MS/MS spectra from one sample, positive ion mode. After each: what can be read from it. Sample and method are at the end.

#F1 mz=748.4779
277.180 (100, C17H25O3+), 589.446 (89, C36H61O6+), 607.456 (34, C36H63O7+), 590.449 (31), 249.184 (25, C16H25O2+), 313.273 (24, C19H37O3+), 351.218 (19, C20H31O5+), 278.182 (19), 137.059 (13, C8H9O2+), 621.485 (12), 608.463 (11, C32H67NO7P+), 148.997 (11), 730.471 (9), 231.173 (9, C16H23O+)
Call: Ion formula probably C38H71NO11P+. RT = 502 s

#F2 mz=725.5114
599.503 (100, C39H67O4+), 600.507 (43), 337.274 (29, C21H37O3+), 543.406 (17), 281.176 (15, C16H25O4+), 263.235 (15, C18H31O+), 183.038 (11), 544.407 (9), 601.513 (8), 137.131 (7, C10H17+), 135.116 (7, C10H15+), 597.486 (6), 95.085 (6, C7H11+), 123.117 (6, C9H15+)
Call: Likely formula C41H73O8P ([M+H]+, ion C41H74O8P+). Confidence 0.95. RT = 526 s.
Chance of each structure for C41H73O8P [M+H]+: CCCCCC=CCC=CCCCCCCCC(=O)OCC(COP(=O)(O)OCC)OC(=O)CCCCCCCC=CCC=CCCCCC 0.30; CCC=CCC=CCC=CCCCCCCCCCC(=O)OC(COC(=O)CCCCCCCC=CCCCCCC)COP(=O)(O)OCC 0.09; other 0.61

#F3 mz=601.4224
221.152 (100, C14H21O2+), 165.091 (54, C10H13O2+), 203.142 (30, C14H19O+), 340.238 (24), 287.201 (21, C19H27O2+), 599.503 (20), 145.102 (17, C11H13+), 440.294 (16), 207.137 (15, C13H19O2+), 163.112 (14, C11H15O+), 151.072 (14), 147.082 (14), 312.207 (14), 247.167 (13)
Call: Ion formula probably C40H57O4+. Confidence 0.79. RT = 554 s

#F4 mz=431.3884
165.090 (100, C10H13O2+), 311.292 (24, C20H39O2+), 166.095 (11), 137.098 (10), 312.299 (5), 309.276 (4, C20H37O2+), 429.320 (4)
Call: Likely alpha-Tocopherol, Cc1c(C)c2c(c(C)c1O)CCC(C)(CCCC(C)CCCC(C)CCCC(C)C)O2 or a close isomer (C29H50O2, [M+H]+). Likely class: Prenol lipids. This scan alone may not settle the call. Confidence 0.88. RT = 562 s.
Chance of each structure for C29H50O2 [M+H]+: alpha-Tocopherol, Cc1c(C)c2c(c(C)c1O)CCC(C)(CCCC(C)CCCC(C)CCCC(C)C)O2 0.12; other 0.88

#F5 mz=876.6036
262.253 (100, C18H32N+), 516.476 (53, C34H62NO2+), 534.489 (37, C34H64NO3+), 535.490 (23), 517.483 (21), 263.255 (18), 858.593 (16, C46H84NO13+ (H2O lost)), 504.478 (14, C33H62NO2+), 280.262 (13, C18H34NO+), 696.539 (12, C40H74NO8+), 518.494 (12, C34H64NO2+), 272.258 (11, C16H34NO2+), 859.599 (10), 697.547 (6, C37H77O11+)
Call: Tentatively the lipid Hex2Cer 34:2;O3 (C46H85NO14, [M+H]+). Confidence 0.68. RT = 564 s

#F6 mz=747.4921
148.997 (100, C2H7NaO4P+), 747.495 (82, C41H73NaO8P+ (precursor)), 621.483 (62), 622.491 (32), 599.503 (20), 467.257 (15), 600.508 (14), 603.531 (11), 604.536 (11), 167.007 (7, C2H9NaO5P+), 263.234 (7, C16H32NaO+), 623.494 (7), 601.505 (6), 745.498 (6)
Call: Likely formula C41H73O8P ([M+Na]+, ion C41H73NaO8P+). Likely class: Glycerophospholipids. Confidence 0.98. RT = 586 s.
Chance of each structure for C41H73O8P [M+Na]+: CCCCCC=CCC=CCCCCCCCC(=O)OCC(COP(=O)(O)OCC)OC(=O)CCCCCCCC=CCC=CCCCCC 0.30; CCCC=CCC=CCCCCCCCC(=O)OCC(COP(=O)(O)OCC)OC(=O)CCCCCCCCCC=CCC=CCCCCC 0.12; CCC=CCC=CCC=CCC=CCCC(=O)OC(COC(=O)CCCCCCCCCCCCCCCCCCC)COP(=O)(O)OCC 0.05; CCCCC=CCC=CCCCCCCCC(=O)OCC(COP(=O)(O)OCC)OC(=O)CCCCCCCC=CCC=CCCCCCC 0.04; other 0.49

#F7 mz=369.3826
324.325 (100, C21H42NO+ (C2H7N lost)), 325.326 (23)
Call: [M+H]+ of C23H48N2O; a weak lead is Stearamidopropyl dimethylamine, CCCCCCCCCCCCCCCCCC(=O)NCCCN(C)C or something close to it. Likely class: Fatty Acyls. Confidence 0.53. RT = 586 s.
Chance of each structure for C23H48N2O [M+H]+: Stearamidopropyl dimethylamine, CCCCCCCCCCCCCCCCCC(=O)NCCCN(C)C 0.48; other 0.52

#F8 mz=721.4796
599.503 (100, C37H68NaO4+), 721.478 (29, C39H71NaO8P+ (precursor)), 148.997 (26, C2H7NaO4P+), 595.466 (19), 600.509 (17), 337.274 (14), 573.490 (10, C37H65O4+), 263.238 (10, C18H31O+), 596.471 (10), 109.101 (9, C8H13+), 577.516 (8), 183.042 (8), 597.490 (7), 161.133 (6, C12H17+)
Call: Likely formula C39H71O8P ([M+Na]+, ion C39H71NaO8P+). Likely class: Glycerophospholipids. Confidence 0.87. RT = 588 s.
Chance of each structure for C39H71O8P [M+Na]+: CCC=CCC=CCC=CCCCCCCCC(=O)OC(COC(=O)CCCCCCCCCCCCCCC)COP(=O)(O)OCC 0.30; CCCCCC=CCCCCCCCC(=O)OCC(COP(=O)(O)OCC)OC(=O)CCCCCCCC=CCC=CCCCCCC 0.05; CCC=CCC=CCC=CCCCCCCCCCC(=O)OC(COC(=O)CCCCCCCCCCCCC)COP(=O)(O)OCC 0.04; other 0.61

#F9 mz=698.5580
573.490 (100, C37H65O4+), 262.252 (42, C18H32N+), 574.495 (29), 313.276 (19), 575.494 (18), 263.255 (15), 261.224 (13), 599.503 (10, C39H67O4+ (CH9NO4 lost)), 239.237 (9, C16H31O+), 317.245 (9, C21H33O2+), 577.514 (8, C37H69O4+), 518.494 (8, C34H64NO2+), 335.260 (8), 598.483 (6, C38H64NO4+)
Call: Tentatively the lipid HexCer 34:2;O2 (C40H75NO8, [M+H]+). Confidence 0.56. RT = 611 s

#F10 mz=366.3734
324.326 (100, C21H42NO+ (C3H6 lost)), 325.330 (11), 85.103 (7)
Call: The ion is C24H48NO+. Confidence 0.91. RT = 620 s

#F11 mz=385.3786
324.324 (100, C21H42NO+ (C2H7NO lost)), 325.325 (20), 383.316 (6)
Call: Likely formula C23H48N2O2 ([M+H]+, ion C23H49N2O2+). Confidence 0.76. RT = 627 s.
Chance of each structure for C23H48N2O2 [M+H]+: N,N-dimethyl-3-(octadecanoylamino)propan-1-amine oxide, CCCCCCCCCCCCCCCCCC(=O)NCCC[N+](C)(C)[O-] 0.49; other 0.51

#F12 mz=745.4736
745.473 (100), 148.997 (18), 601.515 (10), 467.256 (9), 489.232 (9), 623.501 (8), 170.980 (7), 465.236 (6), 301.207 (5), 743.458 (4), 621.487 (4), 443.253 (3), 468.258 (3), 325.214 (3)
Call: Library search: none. Tentative formulas, best first: C38H70N2O10P+ (score 0.14, explains 93%). RT = 743 s

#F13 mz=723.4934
148.997 (100, C2H7NaO4P+), 723.493 (79, C39H73NaO8P+ (precursor)), 597.485 (68), 598.488 (36), 575.505 (31), 576.505 (18), 467.250 (15, C23H41NaO6P+), 685.436 (10), 167.007 (10, C2H9NaO5P+), 599.494 (8), 443.251 (5), 721.478 (5), 577.513 (4), 239.236 (3)
Call: [M+Na]+ of C39H73O8P; a weak lead is CCCCCC=CCC=CCCCCCCCC(=O)OCC(COP(=O)(O)OCC)OC(=O)CCCCCCCCCCCCCCC or something close to it. Likely class: Glycerophospholipids. Confidence 0.53. RT = 768 s.
Chance of each structure for C39H73O8P [M+Na]+: 1-palmitoyl-2-linoleoyl-glycero-3-phosphoethanol, CCCCCC=CCC=CCCCCCCCC(=O)OC(COC(=O)CCCCCCCCCCCCCCC)COP(=O)(O)OCC 0.30; CCCCCC=CCC=CCCCCCCCC(=O)OCC(COP(=O)(O)OCC)OC(=O)CCCCCCCCCCCCCCC 0.20; CCCCCC=CCC=CCCCCCCCC(=O)OC(COC(=O)C(C)CCCCCCCCCCCCC)COP(=O)(O)OCC 0.04; other 0.46

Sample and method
Source given for the study: food metagenome
Mass spectrometer: maXis
Preparation in this study: Standard ethanol extraction of food; C18 reversed-phase UHPLC, Bruker maXis Impact QTOF, positive polarity LC-MS/MS.
Extract: ethanol
Material: Tomatoes_raw
Method: C18 UHPLC, positive mode, maXis Impact
Study: GFOP - Food - plate26 fruit/veg mixed
